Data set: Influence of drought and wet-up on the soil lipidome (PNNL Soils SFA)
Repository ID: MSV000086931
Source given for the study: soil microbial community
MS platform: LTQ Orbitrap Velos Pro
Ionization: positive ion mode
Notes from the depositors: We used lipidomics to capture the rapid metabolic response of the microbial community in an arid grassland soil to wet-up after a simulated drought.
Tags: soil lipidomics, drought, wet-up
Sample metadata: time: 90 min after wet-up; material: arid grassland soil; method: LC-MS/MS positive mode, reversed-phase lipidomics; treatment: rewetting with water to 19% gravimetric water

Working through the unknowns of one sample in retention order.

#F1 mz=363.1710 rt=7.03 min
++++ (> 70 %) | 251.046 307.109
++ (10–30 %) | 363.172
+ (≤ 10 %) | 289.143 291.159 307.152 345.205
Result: Best ion formula, uncertain: C20H28O4P+. (p = 0.60).
Candidates for C20H27O4P [M+H]+, with the chance of each: bis(4-tert-butylphenyl) hydrogen phosphate, CC(C)(C)c1ccc(OP(=O)(O)Oc2ccc(C(C)(C)C)cc2)cc1 (0.17); dibutyl (4-phenylphenyl) phosphate, CCCCOP(=O)(OCCCC)Oc1ccc(-c2ccccc2)cc1 (0.06); bis(2-tert-butylphenyl) hydrogen phosphate, CC(C)(C)c1ccccc1OP(=O)(O)Oc1ccccc1C(C)(C)C (0.03); none of these (0.74)
Fragment ions: 363.172 C20H28O4P+ (precursor); 307.109 C16H20O4P+ loss of C4H8; 251.046 C12H12O4P+ loss of C8H16

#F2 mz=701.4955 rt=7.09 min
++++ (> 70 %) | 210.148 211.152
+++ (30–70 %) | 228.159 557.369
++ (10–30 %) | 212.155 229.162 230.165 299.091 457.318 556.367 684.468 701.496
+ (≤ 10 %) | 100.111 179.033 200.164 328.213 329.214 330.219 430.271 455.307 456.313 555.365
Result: [M+NH4]+ of C36H63N3O9; probably Enniatin A, CCC(C)C1C(=O)OC(C(C)C)C(=O)N(C)C(C(C)CC)C(=O)OC(C(C)C)C(=O)N(C)C(C(C)CC)C(=O)OC(C(C)C)C(=O)N1C or a near isomer. Class: Peptidomimetics. The selected precursor is its M+2 isotope peak. (p = 0.77)

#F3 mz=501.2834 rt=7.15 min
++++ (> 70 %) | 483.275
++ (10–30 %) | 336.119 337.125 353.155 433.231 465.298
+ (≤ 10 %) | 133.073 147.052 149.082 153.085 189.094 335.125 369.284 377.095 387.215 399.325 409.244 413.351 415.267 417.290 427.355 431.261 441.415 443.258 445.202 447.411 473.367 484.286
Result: Best ion formula, uncertain: C29H41O7+.

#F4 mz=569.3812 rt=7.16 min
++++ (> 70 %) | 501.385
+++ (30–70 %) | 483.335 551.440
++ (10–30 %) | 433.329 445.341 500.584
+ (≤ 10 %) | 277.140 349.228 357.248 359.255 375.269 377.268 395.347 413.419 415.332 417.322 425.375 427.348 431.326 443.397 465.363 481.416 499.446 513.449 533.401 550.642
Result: Composition C35H53O6+; not identified further. A better scan would help confirm this. Some main peaks are unassigned, so the spectrum may be mixed.

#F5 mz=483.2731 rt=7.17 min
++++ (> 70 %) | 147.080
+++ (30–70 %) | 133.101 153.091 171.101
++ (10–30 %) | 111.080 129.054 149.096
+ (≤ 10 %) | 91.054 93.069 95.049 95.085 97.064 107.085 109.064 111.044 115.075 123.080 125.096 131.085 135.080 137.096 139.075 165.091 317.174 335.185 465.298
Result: Best ion formula, uncertain: C29H39O6+. (p = 0.56).
Candidates for C29H38O6 [M+H]+, with the chance of each: C=CCC1OC(c2ccc(CCC)cc2)OC2C(C(O)CO)OC(c3ccc(CCC)cc3)OC12 (0.11); none of these (0.89)
Fragment ions: 335.185 C19H27O5+ loss of C10H12O; 317.174 C19H25O4+ loss of C10H14O2; 171.101 C9H15O3+; 165.091 C10H13O2+; 153.091 C9H13O2+; 149.096 C10H13O+; 147.080 C10H11O+; 139.075 C8H11O2+; 135.080 C9H11O+; 133.101 C10H13+; 131.085 C10H11+; 129.054 C6H9O3+; 125.096 C8H13O+; 111.080 C7H11O+; 109.064 C7H9O+; 97.064 C6H9O+; 93.069 C7H9+

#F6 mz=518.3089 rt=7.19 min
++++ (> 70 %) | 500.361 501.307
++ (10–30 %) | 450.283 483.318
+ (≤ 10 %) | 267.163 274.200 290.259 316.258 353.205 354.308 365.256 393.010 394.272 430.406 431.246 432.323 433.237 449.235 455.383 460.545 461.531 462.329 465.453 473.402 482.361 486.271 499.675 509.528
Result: Best ion formula, uncertain: C29H44NO7+. Another ion of the same compound would help confirm this. Some main peaks are unassigned, so the spectrum may be mixed.

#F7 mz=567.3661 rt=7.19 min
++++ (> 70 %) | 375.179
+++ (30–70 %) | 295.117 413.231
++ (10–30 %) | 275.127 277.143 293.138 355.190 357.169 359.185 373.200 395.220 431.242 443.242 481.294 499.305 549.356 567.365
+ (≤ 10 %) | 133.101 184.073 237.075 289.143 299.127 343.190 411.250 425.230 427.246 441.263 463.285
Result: Likely formula C35H50O6 ([M+H]+, ion C35H51O6+). (p = 0.84).
Fragment ions: 567.365 C35H51O6+ (precursor); 549.356 C35H49O5+ loss of H2O; 499.305 C30H43O6+ loss of C5H8; 481.294 C30H41O5+ loss of C5H10O; 463.285 C30H39O4+ loss of C5H12O2; 443.242 C26H35O6+ loss of C9H16; 441.263 C27H37O5+ loss of C8H14O; 431.242 C25H35O6+ loss of C10H16; 427.246 C26H35O5+ loss of C9H16O; 425.230 C26H33O5+ loss of C9H18O; 413.231 C25H33O5+ loss of C10H18O; 411.250 C26H35O4+ loss of C9H16O2; 395.220 C25H31O4+ loss of C10H20O2; 375.179 C21H27O6+ loss of C14H24; 373.200 C22H29O5+ loss of C13H22O; 359.185 C21H27O5+; 357.169 C21H25O5+; 355.190 C22H27O4+; 343.190 C21H27O4+; 299.127 C18H19O4+; 295.117 C15H19O6+; 293.138 C16H21O5+; 289.143 C17H21O4+; 277.143 C16H21O4+; 275.127 C16H19O4+; 237.075 C12H13O5+; 133.101 C10H13+

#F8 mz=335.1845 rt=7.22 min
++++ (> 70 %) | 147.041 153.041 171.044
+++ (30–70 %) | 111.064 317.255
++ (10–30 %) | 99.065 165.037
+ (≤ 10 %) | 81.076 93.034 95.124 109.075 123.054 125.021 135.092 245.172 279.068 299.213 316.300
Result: Best ion formula, uncertain: C19H27O5+. Some main peaks are unassigned, so the spectrum may be mixed.

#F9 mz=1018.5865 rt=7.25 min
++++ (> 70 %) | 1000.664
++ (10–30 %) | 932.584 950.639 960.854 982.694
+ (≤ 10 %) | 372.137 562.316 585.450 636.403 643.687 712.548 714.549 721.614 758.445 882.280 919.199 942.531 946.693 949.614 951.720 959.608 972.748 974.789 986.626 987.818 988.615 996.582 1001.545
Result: Best ion formula, uncertain: C58H84NO14+. Another ion of the same compound would help confirm this.

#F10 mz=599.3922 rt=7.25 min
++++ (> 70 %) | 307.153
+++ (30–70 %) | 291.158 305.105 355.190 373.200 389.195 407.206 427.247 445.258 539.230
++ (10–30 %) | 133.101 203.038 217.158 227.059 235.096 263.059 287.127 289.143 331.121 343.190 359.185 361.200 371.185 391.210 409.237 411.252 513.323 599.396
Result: Best ion formula, uncertain: C36H55O7+. (p = 0.74).
Fragment ions: 599.396 C36H55O7+ (precursor); 445.258 C26H37O6+ loss of C10H18O; 427.247 C26H35O5+ loss of C10H20O2; 411.252 C26H35O4+ loss of C10H20O3; 409.237 C26H33O4+ loss of C10H22O3; 407.206 C22H31O7+ loss of C14H24; 391.210 C22H31O6+; 389.195 C22H29O6+; 373.200 C22H29O5+; 371.185 C22H27O5+; 361.200 C21H29O5+; 359.185 C21H27O5+; 355.190 C22H27O4+; 343.190 C21H27O4+; 307.153 C17H23O5+; 291.158 C17H23O4+; 289.143 C17H21O4+; 287.127 C17H19O4+; 235.096 C13H15O4+; 217.158 C15H21O+; 133.101 C10H13+

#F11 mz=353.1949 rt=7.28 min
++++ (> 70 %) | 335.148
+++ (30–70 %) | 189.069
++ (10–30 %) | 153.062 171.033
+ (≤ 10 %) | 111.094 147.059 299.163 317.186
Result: Composition C19H29O6+; not identified further. A better scan would help confirm this. Some main peaks are unassigned, so the spectrum may be mixed.

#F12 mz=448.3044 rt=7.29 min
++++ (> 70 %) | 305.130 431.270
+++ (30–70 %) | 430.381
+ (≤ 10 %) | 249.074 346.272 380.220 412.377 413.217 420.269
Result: Composition C26H42NO5+; not identified further. A better scan would help confirm this. Some main peaks are unassigned, so the spectrum may be mixed.

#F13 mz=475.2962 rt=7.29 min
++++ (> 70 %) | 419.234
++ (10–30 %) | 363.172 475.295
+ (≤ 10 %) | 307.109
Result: [M+H]+ of C28H43O4P; best candidate, uncertain: bis(2,4-ditert-butylphenyl) hydrogen phosphate, CC(C)(C)c1ccc(OP(=O)(O)Oc2ccc(C(C)(C)C)cc2C(C)(C)C)c(C(C)(C)C)c1. Class: Organic phosphoric acids and derivatives. (p = 0.69).
Candidates for C28H43O4P [M+H]+, with the chance of each: bis(2,4-ditert-butylphenyl) hydrogen phosphate, CC(C)(C)c1ccc(OP(=O)(O)Oc2ccc(C(C)(C)C)cc2C(C)(C)C)c(C(C)(C)C)c1 (0.69); none of these (0.31)
Fragment ions: 475.295 C28H44O4P+ (precursor); 419.234 C24H36O4P+ loss of C4H8; 363.172 C20H28O4P+ loss of C8H16; 307.109 C16H20O4P+ loss of C12H24

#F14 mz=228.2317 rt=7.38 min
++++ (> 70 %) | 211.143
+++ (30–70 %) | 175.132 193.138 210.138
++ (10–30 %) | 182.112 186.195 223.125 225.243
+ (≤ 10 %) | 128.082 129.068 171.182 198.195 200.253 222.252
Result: Best ion formula, uncertain: C14H30NO+. A better scan would help confirm this. Some main peaks are unassigned, so the spectrum may be mixed.

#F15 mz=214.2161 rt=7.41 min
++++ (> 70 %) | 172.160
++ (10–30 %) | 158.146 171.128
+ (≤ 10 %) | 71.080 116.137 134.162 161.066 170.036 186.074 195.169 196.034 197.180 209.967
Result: Best ion formula, uncertain: C13H28NO+. A better scan would help confirm this. Some main peaks are unassigned, so the spectrum may be mixed.

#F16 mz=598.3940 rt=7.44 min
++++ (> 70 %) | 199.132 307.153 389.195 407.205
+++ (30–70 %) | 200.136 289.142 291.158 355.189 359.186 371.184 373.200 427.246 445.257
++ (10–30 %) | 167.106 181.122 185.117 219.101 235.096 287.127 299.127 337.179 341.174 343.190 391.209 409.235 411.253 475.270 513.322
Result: Composition C32H56NO9+; not identified further. A better scan would help confirm this. Some main peaks are unassigned, so the spectrum may be mixed.

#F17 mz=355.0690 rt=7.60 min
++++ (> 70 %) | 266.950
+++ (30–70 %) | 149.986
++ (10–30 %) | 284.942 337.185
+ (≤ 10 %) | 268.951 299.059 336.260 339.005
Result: Reads as siloxane background ion. A better scan would help confirm this. (p = 0.93)

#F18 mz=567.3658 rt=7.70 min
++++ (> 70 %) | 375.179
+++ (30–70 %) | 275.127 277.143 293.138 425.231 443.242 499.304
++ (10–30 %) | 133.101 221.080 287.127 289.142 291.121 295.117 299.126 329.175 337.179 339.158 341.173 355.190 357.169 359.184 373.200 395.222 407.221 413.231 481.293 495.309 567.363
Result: Likely formula C35H50O6 ([M+H]+, ion C35H51O6+). (p = 0.84).
Fragment ions: 567.363 C35H51O6+ (precursor); 499.304 C30H43O6+ loss of C5H8; 495.309 C31H43O5+ loss of C4H8O; 481.293 C30H41O5+ loss of C5H10O; 443.242 C26H35O6+ loss of C9H16; 425.231 C26H33O5+ loss of C9H18O; 413.231 C25H33O5+ loss of C10H18O; 407.221 C26H31O4+ loss of C9H20O2; 395.222 C25H31O4+ loss of C10H20O2; 375.179 C21H27O6+ loss of C14H24; 373.200 C22H29O5+ loss of C13H22O; 359.184 C21H27O5+; 357.169 C21H25O5+; 355.190 C22H27O4+; 341.173 C21H25O4+; 339.158 C21H23O4+; 337.179 C22H25O3+; 329.175 C20H25O4+; 299.126 C18H19O4+; 295.117 C15H19O6+; 293.138 C16H21O5+; 291.121 C16H19O5+; 289.142 C17H21O4+; 287.127 C17H19O4+; 277.143 C16H21O4+; 275.127 C16H19O4+; 221.080 C12H13O4+; 133.101 C10H13+

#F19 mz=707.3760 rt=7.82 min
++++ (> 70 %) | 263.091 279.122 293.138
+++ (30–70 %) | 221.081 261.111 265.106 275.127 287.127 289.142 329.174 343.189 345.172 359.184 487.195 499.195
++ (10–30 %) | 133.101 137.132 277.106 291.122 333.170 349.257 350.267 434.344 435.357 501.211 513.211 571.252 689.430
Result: Low-mass fragments fit 137.132 C10H17+, 133.101 C10H13+. Formula candidates: C33H59N2O12S+, score 0.13. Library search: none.
